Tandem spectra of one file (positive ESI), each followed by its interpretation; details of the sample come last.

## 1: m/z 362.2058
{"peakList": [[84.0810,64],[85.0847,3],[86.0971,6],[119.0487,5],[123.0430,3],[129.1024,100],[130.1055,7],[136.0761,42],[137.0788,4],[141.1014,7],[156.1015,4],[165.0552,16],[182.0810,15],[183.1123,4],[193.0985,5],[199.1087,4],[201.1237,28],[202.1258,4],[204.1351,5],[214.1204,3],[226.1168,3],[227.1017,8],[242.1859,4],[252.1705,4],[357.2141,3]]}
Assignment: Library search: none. Formula: undetermined. Low-mass fragments fit 136.0761 C8H10NO+, 86.0971 C5H12N+, 84.0810 C5H10N+. tR 0.6 min.

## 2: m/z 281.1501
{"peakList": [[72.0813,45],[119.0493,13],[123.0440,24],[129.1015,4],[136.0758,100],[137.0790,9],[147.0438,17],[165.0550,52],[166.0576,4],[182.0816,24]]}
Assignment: C14H21N2O4+; most likely C14H20N2O4 as [M+H]+. No structure assigned. Likely class: Carboxylic acids and derivatives. tR 0.6 min.
Chance of each structure for C14H20N2O4 [M+H]+: Val-Tyr, CC(C)C(N)C(=O)NC(Cc1ccc(O)cc1)C(=O)O: 0.30 | CCCC(N)C(=O)NC(Cc1ccc(O)cc1)C(=O)O: 0.04 | other: 0.66

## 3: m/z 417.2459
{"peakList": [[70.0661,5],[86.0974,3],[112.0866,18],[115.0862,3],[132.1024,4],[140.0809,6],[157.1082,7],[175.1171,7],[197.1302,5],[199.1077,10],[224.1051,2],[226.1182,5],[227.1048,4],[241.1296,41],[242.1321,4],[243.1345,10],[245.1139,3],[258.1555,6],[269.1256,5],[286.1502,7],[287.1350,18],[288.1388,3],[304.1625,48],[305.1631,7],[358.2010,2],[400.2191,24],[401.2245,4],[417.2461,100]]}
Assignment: Tentatively Arg-Glu-Ile, CCC(C)C(NC(=O)C(CCC(=O)O)NC(=O)C(N)CCCN=C(N)N)C(=O)O or a related isomer (C17H32N6O6, [M+H]+). Likely class: Polypeptides. tR 0.5 min.
Chance of each structure for C17H32N6O6 [M+H]+: Arg-Glu-Ile, CCC(C)C(NC(=O)C(CCC(=O)O)NC(=O)C(N)CCCN=C(N)N)C(=O)O: 0.16 | Arg-Glu-Leu, CC(C)CC(NC(=O)C(CCC(=O)O)NC(=O)C(N)CCCN=C(N)N)C(=O)O: 0.10 | other: 0.74

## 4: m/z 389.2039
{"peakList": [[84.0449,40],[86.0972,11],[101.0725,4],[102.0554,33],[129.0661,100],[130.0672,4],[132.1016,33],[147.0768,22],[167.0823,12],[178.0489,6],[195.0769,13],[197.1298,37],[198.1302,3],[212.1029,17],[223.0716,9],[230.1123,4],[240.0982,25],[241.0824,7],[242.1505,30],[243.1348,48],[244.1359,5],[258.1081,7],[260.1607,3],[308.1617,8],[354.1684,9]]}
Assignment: Fragment formulas: 243.1348 C11H19N2O4+, 197.1298 C10H17N2O2+, 132.1016 C6H14NO2+, 129.0661 C5H9N2O2+, 102.0554 C4H8NO2+, 84.0449 C4H6NO+. Tentatively Glu-Gln-Leu, CC(C)CC(NC(=O)C(CCC(N)=O)NC(=O)C(N)CCC(=O)O)C(=O)O or a related isomer (C16H28N4O7, [M+H]+). Likely class: Carboxylic acids and derivatives. tR 1.0 min.
Chance of each structure for C16H28N4O7 [M+H]+: Glu-Gln-Leu, CC(C)CC(NC(=O)C(CCC(N)=O)NC(=O)C(N)CCC(=O)O)C(=O)O: 0.24 | Glu-Gln-Ile, CCC(C)C(NC(=O)C(CCC(N)=O)NC(=O)C(N)CCC(=O)O)C(=O)O: 0.06 | Gln-Glu-Leu, CC(C)CC(NC(=O)C(CCC(=O)O)NC(=O)C(N)CCC(N)=O)C(=O)O: 0.03 | other: 0.67

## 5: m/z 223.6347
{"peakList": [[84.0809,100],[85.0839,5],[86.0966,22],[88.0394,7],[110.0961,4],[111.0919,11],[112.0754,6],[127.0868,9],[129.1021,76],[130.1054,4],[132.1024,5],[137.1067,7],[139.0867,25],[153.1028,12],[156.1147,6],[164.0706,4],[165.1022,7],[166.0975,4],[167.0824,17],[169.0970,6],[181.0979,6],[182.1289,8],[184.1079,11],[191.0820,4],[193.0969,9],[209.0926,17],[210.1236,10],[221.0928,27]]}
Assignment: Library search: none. Formula: undetermined. tR 0.5 min.

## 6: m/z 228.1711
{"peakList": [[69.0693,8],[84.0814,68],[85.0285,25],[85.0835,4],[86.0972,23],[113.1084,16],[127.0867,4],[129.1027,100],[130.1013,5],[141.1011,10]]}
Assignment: Best ion formula, uncertain: C11H22N3O2+. The call may need more than this one scan. tR 0.7 min.

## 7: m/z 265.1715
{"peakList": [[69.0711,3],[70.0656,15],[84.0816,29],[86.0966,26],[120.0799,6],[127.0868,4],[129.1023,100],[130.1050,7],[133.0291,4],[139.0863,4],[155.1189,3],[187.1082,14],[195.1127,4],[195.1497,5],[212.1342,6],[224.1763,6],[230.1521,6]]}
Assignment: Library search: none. Formula: undetermined. Low-mass fragments fit 86.0966 C5H12N+, 84.0816 C5H10N+, 70.0656 C4H8N+. tR 1.0 min.

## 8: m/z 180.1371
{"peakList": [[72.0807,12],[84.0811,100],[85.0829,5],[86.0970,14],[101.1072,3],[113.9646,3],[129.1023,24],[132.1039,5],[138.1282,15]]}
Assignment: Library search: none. Formula: undetermined. Low-mass fragments fit 138.1282 C9H16N+, 86.0970 C5H12N+, 84.0811 C5H10N+. tR 0.8 min.

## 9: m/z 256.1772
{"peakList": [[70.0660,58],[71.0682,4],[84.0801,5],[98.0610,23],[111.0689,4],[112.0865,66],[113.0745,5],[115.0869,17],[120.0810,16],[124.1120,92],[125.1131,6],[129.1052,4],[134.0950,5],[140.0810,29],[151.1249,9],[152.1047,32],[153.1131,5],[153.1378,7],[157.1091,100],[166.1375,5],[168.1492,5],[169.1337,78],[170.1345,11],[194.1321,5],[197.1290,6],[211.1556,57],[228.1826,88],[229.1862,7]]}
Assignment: Fragments: 157.1091 C6H13N4O+, 124.1120 C8H14N+. Best ion formula, uncertain: C11H22N5O2+. tR 0.5 min.

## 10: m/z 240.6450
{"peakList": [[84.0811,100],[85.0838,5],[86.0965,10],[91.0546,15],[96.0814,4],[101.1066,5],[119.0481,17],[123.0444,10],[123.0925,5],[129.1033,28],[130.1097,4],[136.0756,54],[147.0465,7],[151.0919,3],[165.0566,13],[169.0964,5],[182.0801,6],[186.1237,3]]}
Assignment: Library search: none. Formula: undetermined. tR 0.8 min.

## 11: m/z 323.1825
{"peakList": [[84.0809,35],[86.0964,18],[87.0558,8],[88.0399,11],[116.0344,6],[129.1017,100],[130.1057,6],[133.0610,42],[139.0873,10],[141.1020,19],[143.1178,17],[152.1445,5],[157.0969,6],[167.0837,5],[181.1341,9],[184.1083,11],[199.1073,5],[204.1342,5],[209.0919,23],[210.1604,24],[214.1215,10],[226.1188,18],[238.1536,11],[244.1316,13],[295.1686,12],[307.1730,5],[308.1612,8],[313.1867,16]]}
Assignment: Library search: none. Formula: undetermined. Losses from the precursor: C6H12O6 to 143.1178. Low-mass fragments fit 88.0399 C3H6NO2+, 86.0964 C5H12N+, 84.0809 C5H10N+. tR 0.9 min.

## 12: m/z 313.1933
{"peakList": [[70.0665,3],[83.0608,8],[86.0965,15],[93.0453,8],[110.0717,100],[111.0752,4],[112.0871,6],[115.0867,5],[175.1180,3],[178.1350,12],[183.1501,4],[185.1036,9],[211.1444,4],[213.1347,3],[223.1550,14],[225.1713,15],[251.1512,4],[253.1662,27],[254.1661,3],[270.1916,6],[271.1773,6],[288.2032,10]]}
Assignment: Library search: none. Formula: undetermined. Low-mass fragments fit 93.0453 C5H5N2+, 86.0965 C5H12N+, 83.0608 C4H7N2+. tR 0.9 min.

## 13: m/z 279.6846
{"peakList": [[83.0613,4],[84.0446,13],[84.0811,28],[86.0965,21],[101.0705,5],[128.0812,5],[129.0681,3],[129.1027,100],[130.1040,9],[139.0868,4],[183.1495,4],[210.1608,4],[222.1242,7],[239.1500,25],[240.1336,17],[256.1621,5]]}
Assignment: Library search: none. Formula: undetermined. tR 0.6 min.

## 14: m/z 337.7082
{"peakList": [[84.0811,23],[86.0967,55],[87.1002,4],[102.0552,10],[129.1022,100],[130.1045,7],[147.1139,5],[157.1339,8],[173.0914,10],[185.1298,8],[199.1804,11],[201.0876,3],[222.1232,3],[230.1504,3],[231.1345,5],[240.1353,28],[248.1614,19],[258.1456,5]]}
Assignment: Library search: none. Formula: undetermined. Low-mass fragments fit 102.0552 C4H8NO2+, 86.0967 C5H12N+, 84.0811 C5H10N+. tR 0.9 min.

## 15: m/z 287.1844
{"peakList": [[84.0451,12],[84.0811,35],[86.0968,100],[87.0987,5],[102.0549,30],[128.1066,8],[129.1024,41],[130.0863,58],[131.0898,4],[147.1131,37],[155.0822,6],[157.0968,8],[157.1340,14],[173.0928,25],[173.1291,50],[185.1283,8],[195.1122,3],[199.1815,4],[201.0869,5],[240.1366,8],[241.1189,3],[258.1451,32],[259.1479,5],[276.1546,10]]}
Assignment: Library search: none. Ranked ion formulas (unconfirmed): C11H23N6O3+ (score 0.24, explains 88%). Low-mass fragments fit 157.1340 C8H17N2O+, 86.0968 C5H12N+, 84.0811 C5H10N+. tR 0.6 min.

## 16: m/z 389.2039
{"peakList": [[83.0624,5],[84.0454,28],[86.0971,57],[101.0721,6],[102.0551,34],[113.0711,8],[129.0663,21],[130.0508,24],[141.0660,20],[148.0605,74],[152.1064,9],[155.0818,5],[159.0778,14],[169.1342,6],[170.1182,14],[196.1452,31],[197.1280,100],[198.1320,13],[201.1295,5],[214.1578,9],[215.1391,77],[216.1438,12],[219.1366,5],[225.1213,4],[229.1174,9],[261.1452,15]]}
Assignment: Tentatively Gln-Leu-Glu, CC(C)CC(NC(=O)C(N)CCC(N)=O)C(=O)NC(CCC(=O)O)C(=O)O or a related isomer (C16H28N4O7, [M+H]+). A better scan would help confirm this. tR 0.6 min.
Chance of each structure for C16H28N4O7 [M+H]+: Gln-Leu-Glu, CC(C)CC(NC(=O)C(N)CCC(N)=O)C(=O)NC(CCC(=O)O)C(=O)O: 0.37 | Gln-Ile-Glu, CCC(C)C(NC(=O)C(N)CCC(N)=O)C(=O)NC(CCC(=O)O)C(=O)O: 0.04 | other: 0.59

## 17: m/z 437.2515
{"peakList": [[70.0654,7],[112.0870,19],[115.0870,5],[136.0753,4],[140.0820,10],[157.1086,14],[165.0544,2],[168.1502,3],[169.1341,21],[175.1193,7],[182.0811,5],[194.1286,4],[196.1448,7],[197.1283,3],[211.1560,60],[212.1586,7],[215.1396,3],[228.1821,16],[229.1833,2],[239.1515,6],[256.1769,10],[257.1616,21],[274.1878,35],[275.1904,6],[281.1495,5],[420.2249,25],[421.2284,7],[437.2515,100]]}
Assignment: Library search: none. Ranked ion formulas (unconfirmed): C20H33N6O5+ (score 0.57, explains 89%). The first would be C20H32N6O5 as [M+H]+. Losses from the precursor: NH3 to 420.2249. Low-mass fragments fit 169.1341 C9H17N2O+, 157.1086 C6H13N4O+, 112.0870 C5H10N3+. tR 0.5 min.

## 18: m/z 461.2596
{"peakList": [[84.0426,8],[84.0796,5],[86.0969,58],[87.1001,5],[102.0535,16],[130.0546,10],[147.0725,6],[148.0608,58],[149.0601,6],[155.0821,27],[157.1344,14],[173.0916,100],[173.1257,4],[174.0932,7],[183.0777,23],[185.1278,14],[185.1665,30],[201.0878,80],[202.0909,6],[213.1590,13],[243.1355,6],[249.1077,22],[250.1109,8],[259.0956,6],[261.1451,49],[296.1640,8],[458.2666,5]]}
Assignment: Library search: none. Formula: undetermined. Low-mass fragments fit 173.0916 C7H13N2O3+, 155.0821 C7H11N2O2+, 86.0969 C5H12N+. tR 0.9 min.

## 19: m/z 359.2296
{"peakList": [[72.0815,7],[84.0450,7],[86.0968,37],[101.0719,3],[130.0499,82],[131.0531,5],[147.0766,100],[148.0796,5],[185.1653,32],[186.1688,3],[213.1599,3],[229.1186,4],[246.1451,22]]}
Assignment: Fragment formulas: 246.1451 C10H20N3O4+, 185.1653 C10H21N2O+, 147.0766 C5H11N2O3+, 130.0499 C5H8NO3+, 86.0968 C5H12N+, 84.0450 C4H6NO+. C16H31N4O5+; most likely C16H30N4O5 as [M+H]+. No structure assigned. Likely class: Polypeptides. tR 0.5 min.
Chance of each structure for C16H30N4O5 [M+H]+: Val-Leu-Gln, CC(C)CC(NC(=O)C(N)C(C)C)C(=O)NC(CCC(N)=O)C(=O)O: 0.21 | Val-Ile-Gln, CCC(C)C(NC(=O)C(N)C(C)C)C(=O)NC(CCC(N)=O)C(=O)O: 0.12 | other: 0.67

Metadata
Organism or sample type: Homo sapiens
Instrument: maXis
Study design: Human breast milk from mothers of late preterm infants was profiled by untargeted metabolomics.
Preparation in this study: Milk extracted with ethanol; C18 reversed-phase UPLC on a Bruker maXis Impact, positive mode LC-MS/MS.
This injection: material: breast milk; clinical group: healthy; extract: ethanol; method: C18 RP-UPLC, positive mode, Bruker maXis Impact
Tags: SEED, untargeted metabolomics, human breast milk
